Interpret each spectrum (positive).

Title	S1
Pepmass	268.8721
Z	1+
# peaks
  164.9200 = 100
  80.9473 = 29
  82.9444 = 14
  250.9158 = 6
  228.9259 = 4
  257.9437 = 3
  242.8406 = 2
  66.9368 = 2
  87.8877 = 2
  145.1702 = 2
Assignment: Likely inorganic or metal-containing ion. RT = 35 s

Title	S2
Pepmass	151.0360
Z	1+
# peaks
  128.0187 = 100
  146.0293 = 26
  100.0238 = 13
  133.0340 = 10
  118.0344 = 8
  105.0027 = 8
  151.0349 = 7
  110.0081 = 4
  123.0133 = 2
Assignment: Likely magnesium adduct ion: MgC5H7N2O2+. RT = 44 s

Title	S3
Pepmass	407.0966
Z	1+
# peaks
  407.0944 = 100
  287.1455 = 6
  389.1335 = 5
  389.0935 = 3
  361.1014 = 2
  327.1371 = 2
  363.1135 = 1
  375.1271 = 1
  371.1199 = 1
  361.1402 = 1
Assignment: Losses from the precursor: HCl to 371.1199. RT = 78 s

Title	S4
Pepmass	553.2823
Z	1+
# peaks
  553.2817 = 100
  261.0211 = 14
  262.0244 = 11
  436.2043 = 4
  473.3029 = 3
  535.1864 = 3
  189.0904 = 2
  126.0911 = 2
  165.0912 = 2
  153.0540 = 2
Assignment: [M+Na]+ of C23H46O13; a weak lead is COC(=O)COCCOCCOCCOCCOCCOCCOCCOCCOCCOCCO or something close to it. Another ion of the same compound would help confirm this. RT = 271 s.
Peak formulas, by exact mass: 153.0540: C8H9O3+ | 165.0912: C10H13O2+ | 189.0904: C12H13O2+ | 553.2817: C23H46NaO13+ (precursor)

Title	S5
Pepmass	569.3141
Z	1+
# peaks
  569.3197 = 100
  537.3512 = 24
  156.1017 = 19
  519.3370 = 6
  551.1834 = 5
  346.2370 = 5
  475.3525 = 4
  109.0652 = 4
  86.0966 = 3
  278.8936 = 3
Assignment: Low-mass fragments fit 156.1017 C8H14NO2+, 86.0966 C5H12N+. RT = 280 s

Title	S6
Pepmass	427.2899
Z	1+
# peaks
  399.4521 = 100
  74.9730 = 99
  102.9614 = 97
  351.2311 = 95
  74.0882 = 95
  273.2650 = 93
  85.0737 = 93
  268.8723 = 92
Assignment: Composition C20H43O9+; not identified further. A better scan would help confirm this. RT = 292 s

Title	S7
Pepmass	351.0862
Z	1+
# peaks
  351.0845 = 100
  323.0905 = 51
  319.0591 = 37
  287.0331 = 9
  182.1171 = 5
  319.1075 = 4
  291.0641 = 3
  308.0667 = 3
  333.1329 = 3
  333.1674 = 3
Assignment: Losses from the precursor: CO to 323.0905, CH4O to 319.0591. Formula candidates: C20H15O6+ (50% of fragment height). Top candidate: [M+H]+ of C20H14O6. If C20H15O6+: fragment formulas: 323.0905 C19H15O5+, 319.0591 C19H11O5+, 291.0641 C18H11O4+. RT = 308 s

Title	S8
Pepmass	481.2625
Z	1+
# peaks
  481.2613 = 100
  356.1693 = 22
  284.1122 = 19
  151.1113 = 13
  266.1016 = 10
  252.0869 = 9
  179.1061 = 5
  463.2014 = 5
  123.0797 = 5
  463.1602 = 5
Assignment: Ion formula probably C20H42NaO11+. Another ion of the same compound would help confirm this. RT = 309 s

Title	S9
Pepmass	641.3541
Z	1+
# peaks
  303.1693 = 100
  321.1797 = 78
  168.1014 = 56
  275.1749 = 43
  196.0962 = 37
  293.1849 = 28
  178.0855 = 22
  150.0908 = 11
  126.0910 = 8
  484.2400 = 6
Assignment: Ion formula probably C34H49N4O8+. Another ion of the same compound would help confirm this. RT = 315 s.
Peak formulas, by exact mass: 126.0910: C7H12NO+ | 150.0908: C9H12NO+ | 168.1014: C9H14NO2+ | 178.0855: C10H12NO2+ | 196.0962: C10H14NO3+ | 275.1749: C16H23N2O2+ | 293.1849: C16H25N2O3+ | 303.1693: C17H23N2O3+ | 321.1797: C17H25N2O4+

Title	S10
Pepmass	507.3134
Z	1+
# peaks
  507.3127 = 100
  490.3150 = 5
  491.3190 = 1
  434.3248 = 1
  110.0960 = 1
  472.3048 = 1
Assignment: Composition C23H48NaO10+; not identified further. Another ion of the same compound would help confirm this. RT = 328 s

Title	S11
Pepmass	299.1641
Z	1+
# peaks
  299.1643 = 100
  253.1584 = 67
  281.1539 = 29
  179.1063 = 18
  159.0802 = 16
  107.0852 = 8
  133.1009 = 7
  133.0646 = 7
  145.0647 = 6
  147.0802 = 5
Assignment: C19H23O3+; most likely C19H22O3 as [M+H]+. No structure assigned. RT = 401 s.
Peak formulas, by exact mass: 107.0852: C8H11+ | 133.0646: C9H9O+ | 133.1009: C10H13+ | 145.0647: C10H9O+ | 147.0802: C10H11O+ | 159.0802: C11H11O+ | 179.1063: C11H15O2+ | 253.1584: C18H21O+ (CH2O2 lost) | 299.1643: C19H23O3+ (precursor)
Chance of each structure for C19H22O3 [M+H]+: CC12CCC3C(C=CC4=CC(=O)C=CC43C)C1CCC(=O)O2, p=4% | C=C1CC2C(CCC3(C)C(=O)OCC23)C2(C)C=CC(=O)C=C12, p=4% | CC12CCC3c4ccc(O)cc4CCC3C1CC=C2C(=O)O, p=4% | something else, p=88%

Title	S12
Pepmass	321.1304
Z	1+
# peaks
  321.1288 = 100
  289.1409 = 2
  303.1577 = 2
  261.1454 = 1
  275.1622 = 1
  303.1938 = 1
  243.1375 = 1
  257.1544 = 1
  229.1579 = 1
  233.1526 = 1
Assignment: Likely calcium adduct ion: CaC15H25N2OS+. RT = 410 s

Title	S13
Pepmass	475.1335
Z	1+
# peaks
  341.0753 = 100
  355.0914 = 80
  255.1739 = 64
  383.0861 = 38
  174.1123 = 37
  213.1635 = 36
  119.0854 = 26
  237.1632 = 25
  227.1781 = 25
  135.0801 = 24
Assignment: Low-mass fragments fit 174.1123 C8H16NO3+, 135.0801 C9H11O+, 119.0854 C9H11+. RT = 436 s

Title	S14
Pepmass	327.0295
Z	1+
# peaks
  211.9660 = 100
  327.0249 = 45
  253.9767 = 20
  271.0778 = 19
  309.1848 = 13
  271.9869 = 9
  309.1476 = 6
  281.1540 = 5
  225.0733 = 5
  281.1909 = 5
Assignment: C14H13Cl2N2O3+; most likely C14H12Cl2N2O3 as [M+H]+. No structure assigned. RT = 447 s.
Peak formulas, by exact mass: 211.9660: C9H4Cl2NO+ | 253.9767: C11H6Cl2NO2+ (C3H7NO lost) | 271.9869: C11H8Cl2NO3+ (C3H5N lost) | 327.0249: C14H13Cl2N2O3+ (precursor)

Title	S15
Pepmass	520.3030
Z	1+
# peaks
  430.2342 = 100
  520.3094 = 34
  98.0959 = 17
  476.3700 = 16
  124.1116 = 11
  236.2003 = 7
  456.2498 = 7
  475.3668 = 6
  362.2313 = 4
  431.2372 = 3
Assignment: Low-mass fragments fit 124.1116 C8H14N+, 98.0959 C6H12N+. RT = 448 s

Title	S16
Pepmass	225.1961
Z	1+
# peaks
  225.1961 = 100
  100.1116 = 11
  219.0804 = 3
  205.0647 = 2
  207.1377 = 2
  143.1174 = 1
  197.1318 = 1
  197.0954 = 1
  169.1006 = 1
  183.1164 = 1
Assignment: Likely Dicyclohexylurea, O=C(NC1CCCCC1)NC1CCCCC1 (C13H24N2O, [M+H]+). Class: Organic carbonic acids and derivatives. RT = 450 s.
Peak formulas, by exact mass: 100.1116: C6H14N+ | 143.1174: C7H15N2O+ (C6H10 lost) | 225.1961: C13H25N2O+ (precursor)
Chance of each structure for C13H24N2O [M+H]+: Dicyclohexylurea, O=C(NC1CCCCC1)NC1CCCCC1, p=82% | something else, p=18%

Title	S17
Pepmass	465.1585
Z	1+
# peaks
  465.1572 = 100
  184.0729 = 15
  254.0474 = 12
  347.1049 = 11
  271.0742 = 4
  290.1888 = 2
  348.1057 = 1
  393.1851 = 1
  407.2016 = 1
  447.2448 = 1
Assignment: Formula candidates: C24H25N4O4S+ (73% of fragment height). RT = 474 s

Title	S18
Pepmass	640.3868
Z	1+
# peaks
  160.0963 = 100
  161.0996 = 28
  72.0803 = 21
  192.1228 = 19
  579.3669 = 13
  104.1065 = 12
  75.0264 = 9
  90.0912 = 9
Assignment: Low-mass fragments fit 160.0963 C7H14NO3+, 104.1065 C5H14NO+, 90.0912 C4H12NO+, 72.0803 C4H10N+. RT = 513 s

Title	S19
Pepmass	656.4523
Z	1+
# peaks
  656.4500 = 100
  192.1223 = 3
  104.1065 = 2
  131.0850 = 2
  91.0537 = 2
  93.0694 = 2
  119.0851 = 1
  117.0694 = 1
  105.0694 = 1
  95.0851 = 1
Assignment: Formula candidates: C39H62NO7+ (100% of fragment height). Top candidate: [M+H]+ of C39H61NO7. If C39H62NO7+: fragment formulas: 192.1223 C8H18NO4+, 131.0850 C10H11+, 119.0851 C9H11+, 117.0694 C9H9+, 105.0694 C8H9+, 104.1065 C5H14NO+, 95.0851 C7H11+, 93.0694 C7H9+, 91.0537 C7H7+. RT = 581 s

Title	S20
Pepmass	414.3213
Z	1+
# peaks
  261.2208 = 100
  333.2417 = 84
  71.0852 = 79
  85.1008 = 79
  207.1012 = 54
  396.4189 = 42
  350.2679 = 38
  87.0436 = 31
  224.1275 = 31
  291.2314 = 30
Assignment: C23H44NO5+; most likely C23H43NO5 as [M+H]+. No structure assigned. A better scan would help confirm this. RT = 632 s.
Peak formulas, by exact mass: 71.0852: C5H11+ | 85.1008: C6H13+ | 87.0436: C4H7O2+ | 207.1012: C12H15O3+ | 224.1275: C12H18NO3+ | 333.2417: C21H33O3+ (C2H11NO2 lost) | 350.2679: C21H36NO3+ (C2H8O2 lost)
Chance of each structure for C23H43NO5 [M+H]+: dimethyl 2-(hexadecanoylamino)pentanedioate, CCCCCCCCCCCCCCCC(=O)NC(CCC(=O)OC)C(=O)OC, p=28% | something else, p=72%

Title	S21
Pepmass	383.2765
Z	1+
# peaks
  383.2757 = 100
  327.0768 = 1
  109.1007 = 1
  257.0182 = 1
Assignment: Ion formula probably C20H40NaO5+. Another ion of the same compound would help confirm this. RT = 643 s

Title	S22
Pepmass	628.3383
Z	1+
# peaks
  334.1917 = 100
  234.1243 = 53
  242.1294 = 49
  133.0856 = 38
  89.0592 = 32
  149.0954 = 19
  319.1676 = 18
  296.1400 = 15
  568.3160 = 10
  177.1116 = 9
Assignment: Losses from the precursor: C2H4O2 to 568.3160. Low-mass fragments fit 149.0954 C10H13O+, 133.0856 C6H13O3+, 89.0592 C4H9O2+. Often a marker: 133.0856 (polyethylene glycol unit), 89.0592 (polyethylene glycol unit); isomers are possible. Formula candidates: C35H51NO7P+ (98% of fragment height). RT = 650 s

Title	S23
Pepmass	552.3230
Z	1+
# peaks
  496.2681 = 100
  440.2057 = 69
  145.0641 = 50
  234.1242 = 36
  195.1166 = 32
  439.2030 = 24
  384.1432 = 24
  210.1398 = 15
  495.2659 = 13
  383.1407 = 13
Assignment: Not annotated. RT = 664 s

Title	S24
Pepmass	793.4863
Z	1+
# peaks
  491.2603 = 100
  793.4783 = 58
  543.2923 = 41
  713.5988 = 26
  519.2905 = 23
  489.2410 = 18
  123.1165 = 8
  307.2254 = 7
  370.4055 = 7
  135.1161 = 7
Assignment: Low-mass fragments fit 135.1161 C10H15+, 123.1165 C9H15+. RT = 669 s

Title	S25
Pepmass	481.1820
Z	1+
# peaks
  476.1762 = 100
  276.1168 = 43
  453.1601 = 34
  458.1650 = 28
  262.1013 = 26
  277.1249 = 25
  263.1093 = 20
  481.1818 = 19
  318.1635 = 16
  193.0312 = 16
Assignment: Likely metal adduct ion. RT = 673 s

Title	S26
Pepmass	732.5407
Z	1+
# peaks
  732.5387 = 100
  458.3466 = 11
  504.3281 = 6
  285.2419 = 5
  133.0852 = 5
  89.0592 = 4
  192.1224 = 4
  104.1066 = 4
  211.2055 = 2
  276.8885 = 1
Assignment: C43H74NO8+; most likely C43H73NO8 as [M+H]+. No structure assigned. A better scan would help confirm this. RT = 689 s.
Peak formulas, by exact mass: 104.1066: C5H14NO+ | 192.1224: C8H18NO4+ | 211.2055: C14H27O+ | 285.2419: C17H33O3+ | 458.3466: C25H48NO6+ | 732.5387: C43H74NO8+ (precursor)

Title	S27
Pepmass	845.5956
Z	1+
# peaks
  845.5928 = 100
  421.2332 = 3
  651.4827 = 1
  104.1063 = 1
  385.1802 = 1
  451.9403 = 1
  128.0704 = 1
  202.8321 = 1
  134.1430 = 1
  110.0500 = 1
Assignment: Low-mass fragments fit 128.0704 C6H10NO2+, 104.1063 C5H14NO+. Often a marker: 104.1063 (choline); isomers are possible. RT = 711 s

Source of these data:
Source given for the study: environmental samples
Acquired on: LTQ Orbitrap Elite
Study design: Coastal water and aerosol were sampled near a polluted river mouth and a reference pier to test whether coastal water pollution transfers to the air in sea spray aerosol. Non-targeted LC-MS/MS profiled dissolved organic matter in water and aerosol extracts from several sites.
Sample metadata: site: Imperial Beach; setting: surf zone; latitude and longitude as deposited: 32.58 N, 117.13 W; material: seawater or river water; method: LC-MS/MS positive mode, LTQ Orbitrap Elite; extract: PPL solid-phase extraction
Data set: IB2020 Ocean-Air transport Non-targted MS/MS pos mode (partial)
